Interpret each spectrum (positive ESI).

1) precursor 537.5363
strong (>30%): 282.279 [C18H36NO+]
medium (5-30%): 281.296 [C18H37N2+] 283.282 299.306 [C18H39N2O+]
weak (<5%): 66.894 80.073 257.829 400.230 455.937 526.252 537.537 [C34H69N2O2+ (precursor)]
What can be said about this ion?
[M+H]+ of C34H68N2O2; a weak lead is N-[2-(hexadecanoylamino)ethyl]hexadecanamide, CCCCCCCCCCCCCCCC(=O)NCCNC(=O)CCCCCCCCCCCCCCC or something close to it. Likely class: Fatty Acyls. Retention 399 s.
Structure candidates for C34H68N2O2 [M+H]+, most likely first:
N-[2-(hexadecanoylamino)ethyl]hexadecanamide, CCCCCCCCCCCCCCCC(=O)NCCNC(=O)CCCCCCCCCCCCCCC 0.67
something else 0.33

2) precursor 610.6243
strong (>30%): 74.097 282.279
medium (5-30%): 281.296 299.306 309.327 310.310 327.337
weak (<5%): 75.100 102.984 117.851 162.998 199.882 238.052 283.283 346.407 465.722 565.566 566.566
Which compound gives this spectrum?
Tentative formulas, best first: C38H80N3O2+ 0.73. If right, neutral C38H79N3O2, [M+H]+. If C38H80N3O2+: fragment formulas: 327.337 C20H43N2O+, 310.310 C20H40NO+, 309.327 C20H41N2+, 299.306 C18H39N2O+, 282.279 C18H36NO+, 281.296 C18H37N2+, 74.097 C4H12N+. Retention 399 s.

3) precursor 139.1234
strong (>30%): 139.123 [C8H15N2+ (precursor)]
medium (5-30%): 57.045 [C2H5N2+ (C6H10 lost)] 97.076 [C5H9N2+ (C3H6 lost)] 98.071 98.096 [C6H12N+ (C2H3N lost)] 99.092 [C5H11N2+ (C3H4 lost)]
weak (<5%): 52.026 75.006 81.034 101.091
Which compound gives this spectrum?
The ion is C8H15N2+. This scan alone may not settle the call. Retention 405 s.

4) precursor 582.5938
strong (>30%): 281.295 [C18H37N2+] 282.279 [C18H36NO+]
medium (5-30%): 74.097 [C4H12N+] 92.877 283.282 291.877 291.923 292.777 299.306 [C18H39N2O+] 304.984 452.043 454.185 509.457 520.330 537.538 [C34H69N2O2+ (C2H7N lost)]
weak (<5%): 112.891 130.991 140.935 144.102 [C7H14NO2+] 221.266 254.248 [C16H32NO+] 256.786
Which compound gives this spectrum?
Best ion formula, uncertain: C36H76N3O2+. This scan alone may not settle the call. Retention 406 s.
Structure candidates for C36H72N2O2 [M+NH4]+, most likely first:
N-[2-(hexadecanoylamino)ethyl]octadecanamide, CCCCCCCCCCCCCCCCCC(=O)NCCNC(=O)CCCCCCCCCCCCCCC 0.30
something else 0.70

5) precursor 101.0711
strong (>30%): 59.061 [C2H7N2+ (C2H2O lost)] 60.045 [C2H6NO+ (C2H3N lost)]
medium (5-30%): 60.081 61.040 74.097
weak (<5%): 58.066 61.048 101.071 [C4H9N2O+ (precursor)]
Identity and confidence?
Best ion formula, uncertain: C4H9N2O+. Retention 406 s.

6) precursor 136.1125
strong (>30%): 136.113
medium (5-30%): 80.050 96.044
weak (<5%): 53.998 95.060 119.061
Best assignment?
The ion is C9H14N+. This scan alone may not settle the call. Retention 406 s.

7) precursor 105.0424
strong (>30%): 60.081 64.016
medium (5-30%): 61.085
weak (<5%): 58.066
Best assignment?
Best ion formula, uncertain: C4H6N2Na+. This scan alone may not settle the call. Retention 409 s.

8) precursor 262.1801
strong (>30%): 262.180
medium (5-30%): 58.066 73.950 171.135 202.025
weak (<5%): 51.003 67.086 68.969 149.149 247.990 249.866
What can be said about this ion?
Best ion formula, uncertain: C16H24NO2+. Retention 410 s.

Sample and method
Species: Staphylococcus aureus
MS platform: Q Exactive
Preparation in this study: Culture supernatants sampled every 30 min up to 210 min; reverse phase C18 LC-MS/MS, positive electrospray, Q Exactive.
Time: 090 min
Material: culture supernatant
Method: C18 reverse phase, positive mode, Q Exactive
Medium: RPMI + 10% LB
Project: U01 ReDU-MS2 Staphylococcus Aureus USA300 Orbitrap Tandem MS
Tags: RPMI, CA-MHB, Exo-metabolomics
MassIVE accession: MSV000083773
